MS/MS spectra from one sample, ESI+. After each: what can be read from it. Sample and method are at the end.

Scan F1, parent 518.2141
139.035 6
180.065 9 C9H10NO3+
186.219 10
191.066 9
218.074 5
235.061 5 C12H11O5+
235.143 7
253.156 45 C16H22NaO+
256.096 6 C15H14NO3+
279.131 6
297.146 100 C17H22NaO3+
298.152 5
323.123 30
341.130 35
379.123 6
412.135 7 C20H23NNaO7+
472.213 5
474.135 5
474.217 13
518.212 35 C28H33NNaO7+ precursor
Result: Tentative composition C28H33NNaO7+. (p = 0.62). Retention 5.5 min.

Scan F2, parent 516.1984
133.065 6 C9H9O+
172.073 33 C9H11NNaO+
216.061 5
241.048 4 C12H10NaO4+
254.080 9
267.097 4
272.088 100 C13H15NNaO4+
323.123 10
336.124 4
472.208 68 C27H31NNaO5+ (loss of CO2)
516.200 94 C28H31NNaO7+ precursor
Result: Likely formula C28H31NO7 ([M+Na]+, ion C28H31NNaO7+). (p = 0.75). Retention 5.5 min.

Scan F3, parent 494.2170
43.018 21 C2H3O+
67.054 10 C5H7+
77.039 20 C6H5+
79.054 11 C6H7+
91.054 19 C7H7+
93.070 27 C7H9+
119.048 11 C8H7O+
121.065 12 C8H9O+
123.043 27 C7H7O2+
128.070 26 C6H10NO2+
129.070 9 C10H9+
131.086 11 C10H11+
141.070 11 C11H9+
142.077 9
143.086 32 C11H11+
145.065 10 C10H9O+
155.085 16 C12H11+
156.093 45 C12H12+•
157.101 20 C12H13+
158.073 11 C11H10O+•
159.080 20 C11H11O+
166.077 18 C13H10+•
168.094 9
171.080 14 C12H11O+
171.117 63 C13H15+
173.132 8 C13H17+
181.101 14 C14H13+
184.089 33 C13H12O+•
185.096 17 C13H13O+
186.104 9
199.112 100 C14H15O+
209.096 18 C15H13O+
210.103 8
212.082 14 C14H12O2+•
227.106 24 C15H15O2+
250.107 10 C13H16NO4+
Result: Tentative composition C28H32NO7+. This scan alone may not settle the call. (p = 0.89). Retention 5.4 min.

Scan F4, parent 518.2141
118.087 1 C5H12NO2+
172.072 1
186.221 1
190.086 1 C11H12NO2+
242.127 1
253.131 1
253.156 4 C16H22NaO+
254.159 1
297.146 11 C17H22NaO3+
306.300 1
341.136 6 C18H22NaO5+
474.143 1
474.224 13 C27H33NNaO5+ (loss of CO2)
474.324 1
475.232 1
500.200 1
518.214 100 C28H33NNaO7+ precursor
Result: Tentative composition C28H33NNaO7+. (p = 0.62). Retention 5.5 min.

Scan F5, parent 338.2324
44.049 4 C2H6N+
62.060 77 C2H8NO+
149.060 26 C9H9O2+
277.179 100 C17H25O3+ (loss of C2H7NO)
338.232 22 C19H32NO4+ precursor
Result: Likely formula C19H31NO4 ([M+H]+, ion C19H32NO4+). (p = 0.80). Retention 5.3 min.

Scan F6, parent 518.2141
218.077 1
253.155 3 C16H22NaO+
297.146 11 C17H22NaO3+
323.124 1
341.104 1
341.136 3 C18H22NaO5+
474.188 1 C26H29NNaO6+ (loss of C2H4O)
474.225 12 C27H33NNaO5+ (loss of CO2)
475.220 1
518.215 100 C28H33NNaO7+ precursor
Result: Likely formula C28H33NO7 ([M+Na]+, ion C28H33NNaO7+). (p = 0.72). Retention 5.4 min.

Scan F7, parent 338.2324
62.060 94 C2H8NO+
149.060 43 C9H9O2+
277.180 100 C17H25O3+ (loss of C2H7NO)
338.232 21 C19H32NO4+ precursor
Result: Likely formula C19H31NO4 ([M+H]+, ion C19H32NO4+). (p = 0.80). Retention 5.4 min.

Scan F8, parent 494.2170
43.018 13 C2H3O+
77.039 11 C6H5+
79.054 10 C6H7+
91.054 19 C7H7+
93.070 30 C7H9+
107.049 12 C7H7O+
119.050 15 C8H7O+
119.085 9 C9H11+
121.065 12 C8H9O+
123.043 20 C7H7O2+
128.070 11 C6H10NO2+
129.070 13 C10H9+
131.085 14 C10H11+
142.077 10
143.086 25 C11H11+
145.065 19 C10H9O+
155.086 11 C12H11+
156.094 43 C12H12+•
157.101 26 C12H13+
158.073 9
159.080 13 C11H11O+
159.117 13 C12H15+
165.071 11 C13H9+
166.077 13 C13H10+•
168.093 16 C13H12+•
171.080 14 C12H11O+
171.117 82 C13H15+
181.101 13 C14H13+
184.089 39 C13H12O+•
185.095 25 C13H13O+
186.104 14 C13H14O+•
199.112 100 C14H15O+
209.096 16 C15H13O+
210.102 9
212.083 21 C14H12O2+•
227.106 27 C15H15O2+
Result: Tentative composition C28H32NO7+. This scan alone may not settle the call. (p = 0.89). Retention 5.5 min.

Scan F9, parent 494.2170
43.017 25 C2H3O+
77.038 16 C6H5+
91.054 22 C7H7+
93.070 31 C7H9+
105.070 9 C8H9+
107.049 9 C7H7O+
119.049 10 C8H7O+
119.085 8 C9H11+
121.065 13 C8H9O+
123.043 15 C7H7O2+
128.069 9
129.069 11 C10H9+
131.086 18 C10H11+
141.069 8 C11H9+
142.077 14 C11H10+•
143.086 38 C11H11+
145.065 10 C10H9O+
153.070 8 C12H9+
155.085 13 C12H11+
156.093 39 C12H12+•
157.101 22 C12H13+
159.080 19 C11H11O+
159.115 11
166.078 18 C13H10+•
168.093 11 C13H12+•
171.081 18 C12H11O+
171.117 77 C13H15+
181.101 15 C14H13+
183.117 10 C14H15+
184.088 37 C13H12O+•
185.097 23 C13H13O+
199.111 100 C14H15O+
209.096 14 C15H13O+
212.083 19 C14H12O2+•
227.106 32 C15H15O2+
232.097 11 C13H14NO3+
Result: Tentative composition C28H32NO7+. This scan alone may not settle the call. (p = 0.89). Retention 5.5 min.

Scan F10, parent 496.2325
93.070 5 C7H9+
107.049 6 C7H7O+
109.064 4 C7H9O+
125.060 5 C7H9O2+
137.059 7 C8H9O2+
150.091 61 C9H12NO+
159.116 16 C12H15+
165.055 6 C9H9O3+
171.116 18 C13H15+
173.133 4 C13H17+
176.071 4 C10H10NO2+
183.117 6 C14H15+
185.095 11 C13H13O+
196.096 55 C10H14NO3+
199.111 52 C14H15O+
200.115 4
201.128 12 C14H17O+
203.107 5 C13H15O2+
209.096 4 C15H13O+
211.148 6 C16H19+
217.122 18 C14H17O2+
222.075 11 C11H12NO4+
227.106 100 C15H15O2+
237.126 30
239.144 15 C17H19O+
245.116 27
255.137 30 C17H19O2+
257.154 4 C17H21O2+
265.121 11 C18H17O2+
283.133 33 C18H19O3+
301.144 6 C18H21O4+
414.207 4 C27H28NO3+ (loss of CH6O4)
460.211 16 C28H30NO5+ (loss of 2 H2O)
478.219 5
Result: Tentative composition C28H34NO7+. (p = 0.76). Retention 5.5 min.

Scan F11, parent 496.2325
93.070 6 C7H9+
107.049 5 C7H7O+
137.058 5
150.091 52 C9H12NO+
157.101 5 C12H13+
159.117 15 C12H15+
165.054 5 C9H9O3+
171.117 11 C13H15+
173.131 5
183.116 6 C14H15+
185.095 6
196.097 41 C10H14NO3+
199.112 52 C14H15O+
201.126 12
211.148 8 C16H19+
217.123 5
222.077 14 C11H12NO4+
227.107 100 C15H15O2+
237.127 26 C17H17O+
239.143 8 C17H19O+
245.117 28 C15H17O3+
255.139 27
257.153 5 C17H21O2+
265.123 7 C18H17O2+
283.133 29 C18H19O3+
301.144 4 C18H21O4+
460.211 8 C28H30NO5+ (loss of 2 H2O)
Result: Tentative composition C28H34NO7+. (p = 0.76). Retention 5.4 min.

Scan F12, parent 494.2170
43.018 25 C2H3O+
77.039 13 C6H5+
79.054 13 C6H7+
91.054 22 C7H7+
93.070 28 C7H9+
109.065 9 C7H9O+
119.049 14 C8H7O+
119.085 9 C9H11+
121.065 20 C8H9O+
123.044 30 C7H7O2+
128.070 25 C6H10NO2+
129.070 13 C10H9+
131.086 12 C10H11+
141.068 8
142.078 8
143.086 32 C11H11+
153.069 10 C12H9+
155.086 14 C12H11+
156.093 40 C12H12+•
157.101 20 C12H13+
158.072 13 C11H10O+•
159.080 20 C11H11O+
166.078 19 C13H10+•
168.093 19 C13H12+•
171.081 22 C12H11O+
171.117 52 C13H15+
181.101 13 C14H13+
184.089 35 C13H12O+•
185.096 18 C13H13O+
186.106 9
198.109 11
199.112 100 C14H15O+
209.096 18 C15H13O+
212.083 20 C14H12O2+•
227.107 21 C15H15O2+
250.108 10 C13H16NO4+
Result: Tentative composition C28H32NO7+. This scan alone may not settle the call. (p = 0.89). Retention 5.4 min.

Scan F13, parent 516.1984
43.016 9
81.033 9 C5H5O+
84.082 16
93.071 6
107.051 8
109.064 26 C7H9O+
111.078 13 C5H12NaO+
112.077 12
117.030 12
122.059 17 C7H8NO+
131.087 19
134.067 15
142.079 8
149.043 11
159.075 8
171.117 11 C13H15+
172.072 24
176.071 18 C10H10NO2+
178.972 10
199.111 6 C14H15O+
212.081 20 C12H13NaO2+•
227.115 5
229.115 7
231.091 8
249.066 13
253.146 11 C17H19NO+•
256.096 25 C15H14NO3+
272.090 100 C13H15NNaO4+
272.284 9
329.109 5
351.173 4 C26H23O+
494.112 6
Result: Likely formula C28H31NO7 ([M+Na]+, ion C28H31NNaO7+). This scan alone may not settle the call. (p = 0.80). Retention 5.4 min.

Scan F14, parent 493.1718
185.094 3
189.065 36 C10H9N2O2+
197.107 54 C13H13N2+
199.111 13
201.064 3
201.127 3 C14H17O+
213.065 4 C12H9N2O2+
213.102 12 C13H13N2O+
225.102 33 C14H13N2O+
227.106 27 C15H15O2+
232.097 3 C13H14NO3+
241.096 10
245.117 55 C15H17O3+
250.107 20 C13H16NO4+
269.094 8 C18H11N3+•
270.099 4
287.103 37 C15H15N2O4+
354.133 3 C20H20NO5+
371.151 54 C22H19N4O2+
385.163 3
395.145 3
413.159 62
415.138 6
416.148 8
433.151 7 C23H21N4O5+ (loss of C2H4O2)
457.152 15
458.157 28 C25H22N4O5+•
458.194 4
475.157 11
476.207 8
493.171 100 C25H25N4O7+ precursor
Result: Likely formula C25H24N4O7 ([M+H]+, ion C25H25N4O7+). (p = 0.98). Retention 5.4 min.

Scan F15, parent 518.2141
172.072 11
186.220 5
218.077 8
235.142 5
253.157 44 C16H22NaO+
273.095 6 C10H18NaO7+
297.146 100 C17H22NaO3+
341.135 33 C18H22NaO5+
474.222 20
518.215 42 C28H33NNaO7+ precursor
Result: Tentative composition C28H33NNaO7+. (p = 0.62). Retention 5.5 min.

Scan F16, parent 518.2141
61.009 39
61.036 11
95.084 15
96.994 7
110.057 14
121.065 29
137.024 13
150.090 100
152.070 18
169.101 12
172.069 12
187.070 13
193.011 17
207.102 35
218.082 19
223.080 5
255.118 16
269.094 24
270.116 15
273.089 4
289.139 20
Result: Tentative composition C28H33NNaO7+. This scan alone may not settle the call. Retention 5.4 min.

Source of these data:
Species: Penicillium atrosanguineum
MS platform: 6545 Q-TOF LC/MS
Preparation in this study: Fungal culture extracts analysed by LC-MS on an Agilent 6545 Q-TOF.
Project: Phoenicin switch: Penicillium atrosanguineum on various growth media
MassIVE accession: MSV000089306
